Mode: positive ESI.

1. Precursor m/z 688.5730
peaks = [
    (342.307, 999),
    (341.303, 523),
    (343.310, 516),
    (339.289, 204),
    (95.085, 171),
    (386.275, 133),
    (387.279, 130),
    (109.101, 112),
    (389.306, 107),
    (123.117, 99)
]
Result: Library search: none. No formula scored well. Fragments with one fitting formula: 123.117 C9H15+, 109.101 C8H13+, 95.085 C7H11+. Observed at 61.0 min.

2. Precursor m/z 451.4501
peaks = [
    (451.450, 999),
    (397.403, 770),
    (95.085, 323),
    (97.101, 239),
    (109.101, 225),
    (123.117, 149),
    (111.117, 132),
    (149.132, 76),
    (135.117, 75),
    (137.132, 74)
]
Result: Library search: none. Candidate ion formulas, none certain: C30H59O2+ (100% of fragment height). Assuming C30H59O2+: assigned ions: 397.403 C26H53O2+, 149.132 C11H17+, 137.132 C10H17+, 135.117 C10H15+, 123.117 C9H15+, 111.117 C8H15+, 109.101 C8H13+, 97.101 C7H13+, 95.085 C7H11+. Observed at 61.1 min.

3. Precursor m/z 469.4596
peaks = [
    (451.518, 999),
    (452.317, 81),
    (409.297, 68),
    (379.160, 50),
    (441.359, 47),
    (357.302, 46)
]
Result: Best ion formula, uncertain: C30H61O3+. A better scan would help confirm this. Some main peaks are unassigned, so the spectrum may be mixed. Observed at 61.1 min.

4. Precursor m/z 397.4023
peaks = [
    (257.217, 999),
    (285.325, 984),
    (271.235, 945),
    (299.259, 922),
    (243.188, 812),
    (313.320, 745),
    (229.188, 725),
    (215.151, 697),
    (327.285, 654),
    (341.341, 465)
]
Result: Best ion formula, uncertain: C26H53O2+. Some main peaks are unassigned, so the spectrum may be mixed. Observed at 61.1 min.

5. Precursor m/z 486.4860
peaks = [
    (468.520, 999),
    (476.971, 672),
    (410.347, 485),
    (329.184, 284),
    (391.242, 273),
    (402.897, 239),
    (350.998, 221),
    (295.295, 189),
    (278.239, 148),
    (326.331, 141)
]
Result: Best ion formula, uncertain: C30H64NO3+. A better scan would help confirm this. Observed at 61.1 min.

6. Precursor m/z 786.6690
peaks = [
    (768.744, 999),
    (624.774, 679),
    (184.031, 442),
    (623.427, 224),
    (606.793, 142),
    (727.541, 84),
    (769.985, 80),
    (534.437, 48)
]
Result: Best ion formula, uncertain: C46H90NO8+. The selected precursor is its M+2 isotope peak. Observed at 61.2 min.

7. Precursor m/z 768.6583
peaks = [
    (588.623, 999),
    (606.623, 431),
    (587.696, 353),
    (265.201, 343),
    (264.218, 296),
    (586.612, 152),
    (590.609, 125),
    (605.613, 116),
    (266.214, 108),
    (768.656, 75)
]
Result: Best ion formula, uncertain: C46H88NO7+. The selected precursor is its M+2 isotope peak. Observed at 61.2 min.

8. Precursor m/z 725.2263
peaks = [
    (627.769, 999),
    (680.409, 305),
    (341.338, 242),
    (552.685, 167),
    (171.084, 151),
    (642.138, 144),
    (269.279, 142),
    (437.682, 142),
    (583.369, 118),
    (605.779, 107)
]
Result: Best ion formula, uncertain: C33H41O18+. A better scan would help confirm this. Some main peaks are unassigned, so the spectrum may be mixed. Observed at 61.3 min.

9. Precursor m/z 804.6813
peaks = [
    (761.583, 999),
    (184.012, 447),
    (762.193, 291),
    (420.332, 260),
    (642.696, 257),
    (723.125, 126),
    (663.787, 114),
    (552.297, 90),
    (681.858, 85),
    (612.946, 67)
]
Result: Best ion formula, uncertain: C46H95NO7P+. A better scan would help confirm this. Observed at 61.3 min.

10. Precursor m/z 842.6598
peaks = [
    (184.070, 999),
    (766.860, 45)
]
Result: The ion is C48H93NO8P+. Observed at 61.3 min.

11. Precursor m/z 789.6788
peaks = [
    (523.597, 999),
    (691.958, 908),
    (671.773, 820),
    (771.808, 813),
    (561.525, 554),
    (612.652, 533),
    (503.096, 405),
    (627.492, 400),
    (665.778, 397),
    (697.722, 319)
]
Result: Best ion formula, uncertain: C45H94N2O6P+. A better scan would help confirm this. Observed at 61.3 min.

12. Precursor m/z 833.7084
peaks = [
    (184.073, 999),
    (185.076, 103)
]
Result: C47H98N2O7P+; most likely C47H97N2O7P as [M+H]+. No structure assigned. (p = 0.89). Observed at 61.4 min.
Assigned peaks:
- 184.073 = C5H15NO4P+

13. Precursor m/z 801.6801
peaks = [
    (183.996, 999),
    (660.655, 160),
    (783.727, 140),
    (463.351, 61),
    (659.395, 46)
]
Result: Best ion formula, uncertain: C46H94N2O6P+. A better scan would help confirm this. Observed at 61.4 min.

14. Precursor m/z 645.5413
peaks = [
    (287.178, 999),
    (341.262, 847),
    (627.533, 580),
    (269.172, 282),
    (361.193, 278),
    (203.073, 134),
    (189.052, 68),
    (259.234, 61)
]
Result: Best ion formula, uncertain: C41H73O5+. A better scan would help confirm this. (p = 0.75). Observed at 61.4 min.
Assigned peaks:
- 287.178 = C22H23+
- 627.533 = C41H71O4+ (loss of H2O)

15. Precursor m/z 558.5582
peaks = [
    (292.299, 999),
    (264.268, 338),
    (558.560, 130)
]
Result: C38H72NO+; most likely C38H75NO3 as [M+H-2H2O]+. No structure assigned. (p = 0.79). Observed at 61.5 min.
Assigned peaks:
- 264.268 = C18H34N+
- 292.299 = C20H38N+
- 558.560 = precursor

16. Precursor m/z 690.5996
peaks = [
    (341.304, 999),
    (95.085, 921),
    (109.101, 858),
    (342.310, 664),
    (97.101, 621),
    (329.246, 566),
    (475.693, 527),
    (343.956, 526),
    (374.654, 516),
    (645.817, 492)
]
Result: Best ion formula, uncertain: C43H80NO5+. Observed at 61.5 min.

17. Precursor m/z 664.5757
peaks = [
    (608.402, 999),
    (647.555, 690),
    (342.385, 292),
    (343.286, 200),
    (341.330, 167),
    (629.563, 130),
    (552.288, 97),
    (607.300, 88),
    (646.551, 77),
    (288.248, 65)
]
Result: Best ion formula, uncertain: C41H76NO5+. The selected precursor is its M+2 isotope peak. Observed at 61.5 min.

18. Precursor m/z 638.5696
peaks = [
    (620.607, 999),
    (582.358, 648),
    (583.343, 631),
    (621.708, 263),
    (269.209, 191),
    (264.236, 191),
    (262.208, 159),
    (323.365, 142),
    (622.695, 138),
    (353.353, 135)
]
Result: Best ion formula, uncertain: C39H76NO5+. A better scan would help confirm this. Some main peaks are unassigned, so the spectrum may be mixed. Observed at 61.5 min.

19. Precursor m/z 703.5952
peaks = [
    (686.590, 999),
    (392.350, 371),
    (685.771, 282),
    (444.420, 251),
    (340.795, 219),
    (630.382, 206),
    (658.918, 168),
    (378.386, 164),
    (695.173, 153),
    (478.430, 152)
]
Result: Best ion formula, uncertain: C43H79N2O5+. Another ion of the same compound would help confirm this. Observed at 61.5 min.

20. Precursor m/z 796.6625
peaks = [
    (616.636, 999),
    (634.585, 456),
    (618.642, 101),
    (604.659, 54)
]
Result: Likely the lipid HexCer 41:2;O2 (C47H89NO8, [M+H]+). A better scan would help confirm this. (p = 0.82). Observed at 61.5 min.
Assigned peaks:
- 616.636 = C42H82NO+

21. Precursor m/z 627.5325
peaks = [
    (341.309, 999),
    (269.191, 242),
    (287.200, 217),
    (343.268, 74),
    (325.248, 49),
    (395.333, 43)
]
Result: The ion is C41H71O4+. A better scan would help confirm this. Some main peaks are unassigned, so the spectrum may be mixed. Observed at 61.5 min.

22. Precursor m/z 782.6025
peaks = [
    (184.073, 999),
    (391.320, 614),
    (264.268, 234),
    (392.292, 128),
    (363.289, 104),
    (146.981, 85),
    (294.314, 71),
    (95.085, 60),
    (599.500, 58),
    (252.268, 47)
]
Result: Best ion formula, uncertain: C45H85NO7P+. (p = 0.77). Observed at 61.6 min.
Assigned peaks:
- 95.085 = C7H11+
- 184.073 = C5H15NO4P+
- 252.268 = C17H34N+
- 264.268 = C18H34N+
- 294.314 = C20H40N+
- 363.289 = C23H39O3+
- 391.320 = C25H43O3+
- 392.292 = C20H43NO4P+
- 599.500 = C39H67O4+

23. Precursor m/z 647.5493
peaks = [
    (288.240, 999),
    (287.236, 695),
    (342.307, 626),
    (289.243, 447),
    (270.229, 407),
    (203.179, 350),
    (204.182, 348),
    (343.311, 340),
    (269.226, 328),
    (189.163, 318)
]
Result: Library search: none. No formula scored well. Observed at 61.6 min.

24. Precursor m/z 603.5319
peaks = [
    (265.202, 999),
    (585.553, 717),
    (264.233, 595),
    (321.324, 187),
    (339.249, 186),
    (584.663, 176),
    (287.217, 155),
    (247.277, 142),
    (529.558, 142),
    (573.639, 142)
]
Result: Best ion formula, uncertain: C39H71O4+. Observed at 61.6 min.

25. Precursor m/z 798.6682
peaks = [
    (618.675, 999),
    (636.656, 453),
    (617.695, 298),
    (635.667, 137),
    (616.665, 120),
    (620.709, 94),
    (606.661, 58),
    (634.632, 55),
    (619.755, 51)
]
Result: Best ion formula, uncertain: C47H90NO8+. The selected precursor is its M+2 isotope peak. Observed at 61.6 min.

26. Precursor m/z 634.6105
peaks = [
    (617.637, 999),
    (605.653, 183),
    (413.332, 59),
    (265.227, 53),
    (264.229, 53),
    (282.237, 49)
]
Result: The ion is C41H80NO3+. A better scan would help confirm this. Some main peaks are unassigned, so the spectrum may be mixed. Observed at 61.6 min.

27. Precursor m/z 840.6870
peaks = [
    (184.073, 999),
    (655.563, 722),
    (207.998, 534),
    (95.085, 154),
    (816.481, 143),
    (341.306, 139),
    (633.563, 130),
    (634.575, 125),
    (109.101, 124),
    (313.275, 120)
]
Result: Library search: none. No formula scored well. Fragments with one fitting formula: 109.101 C8H13+, 95.085 C7H11+. Observed at 61.7 min.

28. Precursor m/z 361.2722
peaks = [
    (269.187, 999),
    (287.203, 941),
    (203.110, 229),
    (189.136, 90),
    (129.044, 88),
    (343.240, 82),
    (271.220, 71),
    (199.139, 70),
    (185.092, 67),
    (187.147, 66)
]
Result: The ion is C23H37O3+. Some main peaks are unassigned, so the spectrum may be mixed. Observed at 61.7 min.

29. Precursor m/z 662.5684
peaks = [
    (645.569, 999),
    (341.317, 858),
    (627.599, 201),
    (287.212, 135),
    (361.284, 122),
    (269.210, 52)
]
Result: The ion is C41H76NO5+. A better scan would help confirm this. Some main peaks are unassigned, so the spectrum may be mixed. Observed at 61.7 min.

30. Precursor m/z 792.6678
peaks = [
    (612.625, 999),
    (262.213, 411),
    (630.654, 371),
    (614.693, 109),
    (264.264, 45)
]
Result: Likely the lipid HexCer 42:2;O2 (C48H91NO8, [M+H-H2O]+). (p = 0.71). Observed at 61.8 min.
Assigned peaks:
- 612.625 = C39H82NO3+
- 630.654 = C43H84NO+

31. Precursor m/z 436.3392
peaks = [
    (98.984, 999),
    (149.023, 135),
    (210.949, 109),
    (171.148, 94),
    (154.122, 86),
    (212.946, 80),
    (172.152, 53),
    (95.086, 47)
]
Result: Best ion formula, uncertain: C26H46NO4+. A better scan would help confirm this. Some main peaks are unassigned, so the spectrum may be mixed. Observed at 61.9 min.

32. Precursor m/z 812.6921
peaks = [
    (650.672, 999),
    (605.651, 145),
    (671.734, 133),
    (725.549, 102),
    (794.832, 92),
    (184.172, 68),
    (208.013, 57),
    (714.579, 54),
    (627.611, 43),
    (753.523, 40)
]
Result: The ion is C48H94NO8+. A better scan would help confirm this. (p = 0.93). Observed at 62.0 min.
Assigned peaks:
- 650.672 = C47H86+•

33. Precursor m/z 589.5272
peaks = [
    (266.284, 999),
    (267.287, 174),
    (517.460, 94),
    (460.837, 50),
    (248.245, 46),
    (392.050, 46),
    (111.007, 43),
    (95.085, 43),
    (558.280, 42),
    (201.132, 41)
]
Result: Best ion formula, uncertain: C37H69N2O3+. Another ion of the same compound would help confirm this. (p = 0.60). Observed at 62.1 min.
Assigned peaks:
- 95.085 = C7H11+
- 111.007 = C5H3O3+
- 266.284 = C18H36N+
- 517.460 = C34H61O3+ (loss of C3H8N2)

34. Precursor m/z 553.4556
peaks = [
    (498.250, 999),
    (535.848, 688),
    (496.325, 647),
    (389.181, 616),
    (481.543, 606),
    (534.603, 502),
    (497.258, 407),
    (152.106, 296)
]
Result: Best ion formula, uncertain: C35H62NaO3+. Another ion of the same compound would help confirm this. Observed at 62.1 min.

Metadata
Organism: Mus musculus
Acquired on: LTQ Orbitrap Velos
Strain: C57BL/6J
Method: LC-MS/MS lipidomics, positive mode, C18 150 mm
Treatment: mock (PBS)
Material: brain cortex
Time: 6 days
Extract: MPLEx chloroform/methanol, lipid phase
Data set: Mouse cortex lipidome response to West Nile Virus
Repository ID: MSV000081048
